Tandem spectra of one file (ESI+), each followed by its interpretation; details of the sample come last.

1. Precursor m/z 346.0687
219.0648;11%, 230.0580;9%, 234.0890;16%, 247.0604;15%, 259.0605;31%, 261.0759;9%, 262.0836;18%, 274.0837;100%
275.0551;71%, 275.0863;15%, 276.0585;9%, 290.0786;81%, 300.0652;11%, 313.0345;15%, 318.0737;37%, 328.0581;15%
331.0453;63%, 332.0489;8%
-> Reads as metal adduct ion.

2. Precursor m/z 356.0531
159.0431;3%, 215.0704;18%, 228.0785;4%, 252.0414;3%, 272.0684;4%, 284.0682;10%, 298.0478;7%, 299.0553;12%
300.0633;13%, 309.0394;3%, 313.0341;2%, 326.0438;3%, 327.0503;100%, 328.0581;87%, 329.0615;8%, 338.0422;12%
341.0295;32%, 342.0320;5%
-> Mass differences fit H2O to 338.0422. Formula candidates: C13H14N3O7S+ (92% of fragment height); C14H15NO8P+ (92% of fragment height). Top candidate: [M+H]+ of C13H13N3O7S. Under C13H14N3O7S+: main product ions: 338.0422 C13H12N3O6S+, 298.0478 C11H12N3O5S+, 284.0682 C11H14N3O4S+.

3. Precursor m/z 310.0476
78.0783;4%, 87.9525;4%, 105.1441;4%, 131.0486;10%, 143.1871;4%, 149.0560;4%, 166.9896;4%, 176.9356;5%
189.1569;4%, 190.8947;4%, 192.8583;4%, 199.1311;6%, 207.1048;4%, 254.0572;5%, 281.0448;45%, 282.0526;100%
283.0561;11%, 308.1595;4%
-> Formula candidates: C12H12N3O5S+ (47% of fragment height).

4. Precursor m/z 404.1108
357.0973;2%, 358.1049;9% = C22H16NO4+, 371.0766;26%, 372.0798;4%, 373.0559;2%, 385.0922;4%, 386.1001;34% = C23H16NO5+, 387.1033;4%
388.0794;2%, 389.0872;100%, 390.0903;14%
-> Tentative composition C23H18NO6+.

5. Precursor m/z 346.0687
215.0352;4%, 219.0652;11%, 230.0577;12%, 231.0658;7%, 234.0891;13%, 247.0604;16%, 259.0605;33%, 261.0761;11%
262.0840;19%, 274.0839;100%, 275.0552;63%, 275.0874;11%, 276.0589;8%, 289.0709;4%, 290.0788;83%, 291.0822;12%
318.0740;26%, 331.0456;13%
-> Reads as metal adduct ion.

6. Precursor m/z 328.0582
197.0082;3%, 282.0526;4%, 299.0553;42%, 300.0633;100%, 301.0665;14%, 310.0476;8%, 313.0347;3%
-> Formula candidates: C12H14N3O6S+ (85% of fragment height); C13H15NO7P+ (85% of fragment height). Top candidate: [M+H]+ of C12H13N3O6S.

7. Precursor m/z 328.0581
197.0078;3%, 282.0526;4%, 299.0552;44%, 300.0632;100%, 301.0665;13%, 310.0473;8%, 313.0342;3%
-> Formula candidates: C12H14N3O6S+ (84% of fragment height); C13H15NO7P+ (84% of fragment height). Top candidate: [M+H]+ of C12H13N3O6S.

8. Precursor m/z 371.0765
178.0624;33%, 193.0862;16%, 215.0706;12% = C13H11O3+, 228.0793;5%, 284.0677;8%, 310.0474;85%, 315.0860;7% = C17H15O6+, 327.0499;7% = C17H11O7+
328.0583;11%, 337.0347;8%, 338.0424;100%, 339.0454;7%, 341.0289;11% = C17H9O8+, 342.0735;12%, 343.0817;49% = C18H15O7+, 352.0575;8%
355.0452;20% = C18H11O8+, 356.0530;29%
-> Likely formula C19H14O8 ([M+H]+, ion C19H15O8+).

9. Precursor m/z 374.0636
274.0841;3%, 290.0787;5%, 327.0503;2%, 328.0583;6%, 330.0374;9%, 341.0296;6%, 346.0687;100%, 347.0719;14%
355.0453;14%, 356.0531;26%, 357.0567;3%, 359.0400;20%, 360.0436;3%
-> Mass differences fit H2O to 356.0531, CO to 346.0687. Formula candidates: C21H12NO6+ (82% of fragment height); C16H12N3O8+ (92% of fragment height). Top candidate: [M+H]+ of C21H11NO6. Under C21H12NO6+: peaks explained: 346.0687 C20H12NO5+, 290.0787 C18H12NO3+.

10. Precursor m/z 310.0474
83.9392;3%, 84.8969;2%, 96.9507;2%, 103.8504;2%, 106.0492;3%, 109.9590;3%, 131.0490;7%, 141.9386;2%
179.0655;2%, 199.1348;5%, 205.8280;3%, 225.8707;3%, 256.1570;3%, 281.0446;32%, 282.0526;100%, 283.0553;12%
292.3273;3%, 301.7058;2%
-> Formula candidates: C12H12N3O5S+ (47% of fragment height).

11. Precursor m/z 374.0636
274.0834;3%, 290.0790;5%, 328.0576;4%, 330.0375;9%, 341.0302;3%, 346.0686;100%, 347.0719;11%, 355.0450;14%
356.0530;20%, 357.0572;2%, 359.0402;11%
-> Mass differences fit H2O to 356.0530, CO to 346.0686. Formula candidates: C21H12NO6+ (75% of fragment height); C12H18NNaO9P+ (89% of fragment height). Top candidate: [M+H]+ of C21H11NO6. Under C21H12NO6+: main product ions: 346.0686 C20H12NO5+, 290.0790 C18H12NO3+.

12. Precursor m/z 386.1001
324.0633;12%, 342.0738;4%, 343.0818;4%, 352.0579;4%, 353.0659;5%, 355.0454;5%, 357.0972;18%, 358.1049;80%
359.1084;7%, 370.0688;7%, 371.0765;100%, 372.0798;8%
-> Mass differences fit CO to 358.1049. Formula candidates: C23H16NO5+ (86% of fragment height). Under C23H16NO5+: fragment formulas: 370.0688 C22H12NO5+, 358.1049 C22H16NO4+, 342.0738 C21H12NO4+.

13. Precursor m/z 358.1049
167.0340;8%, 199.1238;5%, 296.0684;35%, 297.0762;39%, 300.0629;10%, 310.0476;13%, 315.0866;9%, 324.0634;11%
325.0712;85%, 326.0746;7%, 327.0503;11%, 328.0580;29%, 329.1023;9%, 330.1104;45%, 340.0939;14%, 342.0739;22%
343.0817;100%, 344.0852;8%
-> Mass differences fit H2O to 340.0939, CO to 330.1104. Formula candidates: C22H16NO4+ (91% of fragment height); C14H20N3O6S+ (94% of fragment height); C15H21NO7P+ (94% of fragment height). Under C22H16NO4+: fragment formulas: 342.0739 C21H12NO4+, 340.0939 C22H14NO3+, 330.1104 C21H16NO3+, 167.0340 C8H7O4+.

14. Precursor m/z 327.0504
169.0133;5% = C7H5O5+, 197.0082;7% = C8H5O6+, 253.0494;4% = C15H9O4+, 257.0442;3%, 269.0442;4%, 272.0687;7%, 273.0396;16% = C14H9O6+, 281.0451;12% = C16H9O5+
288.0267;4%, 297.0399;4%, 298.0478;8%, 299.0553;100% = C16H11O6+, 300.0634;90%, 309.0399;29% = C17H9O6+, 310.0481;9%, 312.0269;5%
313.0347;11% = C16H9O7+, 327.0508;5% = C17H11O7+ precursor
-> Likely formula C17H10O7 ([M+H]+, ion C17H11O7+).
Candidates for C17H10O7 [M+H]+, with the chance of each: O=c1c2c(O)cccc2oc2c(O)c3c(c(O)c12)C1C=COC1O3 (in silico): 7% | O=c1c2c(O)cc(O)cc2oc2cc3c(c(O)c12)C1C=COC1O3 (in silico): 3% | other: 90%

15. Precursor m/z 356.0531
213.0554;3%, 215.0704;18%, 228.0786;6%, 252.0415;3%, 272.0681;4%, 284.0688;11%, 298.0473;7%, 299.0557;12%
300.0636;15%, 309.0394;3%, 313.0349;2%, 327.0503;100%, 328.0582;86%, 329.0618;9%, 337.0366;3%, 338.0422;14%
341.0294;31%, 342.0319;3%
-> Mass differences fit H2O to 338.0422. Formula candidates: C13H14N3O7S+ (93% of fragment height); C14H15NO8P+ (93% of fragment height).

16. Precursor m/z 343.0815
167.0339;4% = C8H7O4+, 283.0604;3%, 296.0680;3%, 297.0759;9% = C17H13O5+, 300.0631;11%, 310.0474;33%, 311.0508;5%, 315.0865;7% = C17H15O6+
325.0710;46% = C18H13O6+, 326.0741;6%, 328.0581;100%, 329.0615;14%
-> Likely formula C18H14O7 ([M+H]+, ion C18H15O7+).

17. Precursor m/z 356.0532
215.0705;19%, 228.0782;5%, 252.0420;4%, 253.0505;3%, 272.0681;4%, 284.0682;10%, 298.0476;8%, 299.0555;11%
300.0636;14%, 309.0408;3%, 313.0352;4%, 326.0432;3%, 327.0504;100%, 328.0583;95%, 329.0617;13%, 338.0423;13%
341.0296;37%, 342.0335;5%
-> Mass differences fit H2O to 338.0423. Formula candidates: C13H14N3O7S+ (92% of fragment height). Top candidate: [M+H]+ of C13H13N3O7S. Under C13H14N3O7S+: peaks explained: 338.0423 C13H12N3O6S+, 298.0476 C11H12N3O5S+, 284.0682 C11H14N3O4S+.

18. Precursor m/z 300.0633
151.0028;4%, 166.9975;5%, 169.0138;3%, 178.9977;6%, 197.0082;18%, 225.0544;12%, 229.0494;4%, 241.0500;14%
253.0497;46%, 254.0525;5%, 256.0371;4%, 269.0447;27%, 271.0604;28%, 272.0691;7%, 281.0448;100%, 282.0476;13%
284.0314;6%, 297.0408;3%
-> Formula candidates: C11H14N3O5S+ (86% of fragment height). Top candidate: [M+H]+ of C11H13N3O5S. Under C11H14N3O5S+: main product ions: 284.0314 C10H10N3O5S+, 272.0691 C10H14N3O4S+.

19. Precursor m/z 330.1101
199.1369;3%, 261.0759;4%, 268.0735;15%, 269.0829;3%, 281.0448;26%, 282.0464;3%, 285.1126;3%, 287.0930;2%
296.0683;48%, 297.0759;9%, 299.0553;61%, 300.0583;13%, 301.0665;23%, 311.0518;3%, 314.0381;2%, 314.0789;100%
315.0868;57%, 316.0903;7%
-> Reads as metal adduct ion.

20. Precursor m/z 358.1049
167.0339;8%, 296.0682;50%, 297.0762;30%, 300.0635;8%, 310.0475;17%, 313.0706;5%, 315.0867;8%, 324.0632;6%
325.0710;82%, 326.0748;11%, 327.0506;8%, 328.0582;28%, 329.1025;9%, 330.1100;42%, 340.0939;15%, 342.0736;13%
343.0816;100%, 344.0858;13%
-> Mass differences fit H2O to 340.0939, CO to 330.1100. Formula candidates: C15H21NO7P+ (94% of fragment height); C17H16N3O6+ (100% of fragment height). Top candidate: [M+H]+ of C15H20NO7P. Under C15H21NO7P+: fragment formulas: 342.0736 C14H17NO7P+, 340.0939 C15H19NO6P+, 330.1100 C14H21NO6P+, 324.0632 C14H15NO6P+, 296.0682 C13H15NO5P+, 167.0339 C8H7O4+.

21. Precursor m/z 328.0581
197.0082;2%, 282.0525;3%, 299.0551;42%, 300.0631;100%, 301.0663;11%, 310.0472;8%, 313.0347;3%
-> Formula candidates: C12H14N3O6S+ (85% of fragment height); C13H15NO7P+ (85% of fragment height). Top candidate: [M+H]+ of C12H13N3O6S.

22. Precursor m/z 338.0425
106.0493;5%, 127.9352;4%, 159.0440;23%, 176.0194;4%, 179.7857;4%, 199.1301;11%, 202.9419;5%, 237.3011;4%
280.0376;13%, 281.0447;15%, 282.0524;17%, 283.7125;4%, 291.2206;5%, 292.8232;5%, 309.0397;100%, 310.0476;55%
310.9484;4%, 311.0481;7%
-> Formula candidates: C13H12N3O6S+ (62% of fragment height).

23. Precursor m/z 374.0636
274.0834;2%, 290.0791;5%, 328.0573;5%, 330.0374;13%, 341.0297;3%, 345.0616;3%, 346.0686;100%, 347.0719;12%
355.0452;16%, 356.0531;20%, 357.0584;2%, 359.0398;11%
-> Mass differences fit H2O to 356.0531, CO to 346.0686. Formula candidates: C21H12NO6+ (82% of fragment height); C14H17NO9P+ (85% of fragment height); C16H12N3O8+ (85% of fragment height). Top candidate: [M+H]+ of C21H11NO6. Under C21H12NO6+: peaks explained: 346.0686 C20H12NO5+, 290.0791 C18H12NO3+.

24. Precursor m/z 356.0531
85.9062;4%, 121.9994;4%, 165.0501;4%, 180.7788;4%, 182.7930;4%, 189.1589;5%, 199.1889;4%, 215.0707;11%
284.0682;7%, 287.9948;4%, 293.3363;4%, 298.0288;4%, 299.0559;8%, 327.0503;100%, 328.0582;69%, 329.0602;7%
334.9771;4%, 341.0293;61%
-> Formula candidates: C13H14N3O7S+ (67% of fragment height).

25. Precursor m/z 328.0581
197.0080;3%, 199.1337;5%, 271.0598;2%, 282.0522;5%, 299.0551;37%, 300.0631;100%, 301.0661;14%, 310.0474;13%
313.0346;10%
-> Formula candidates: C12H14N3O6S+ (71% of fragment height); C13H15NO7P+ (71% of fragment height). Top candidate: [M+H]+ of C12H13N3O6S.

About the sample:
Mass spectrometer: LTQ Orbitrap
Run type: standard
Material: polyphenol standard compound
Extract: 75% methanol with 0.1% formic acid
Dataset: MSn study of polyphenol standards
MassIVE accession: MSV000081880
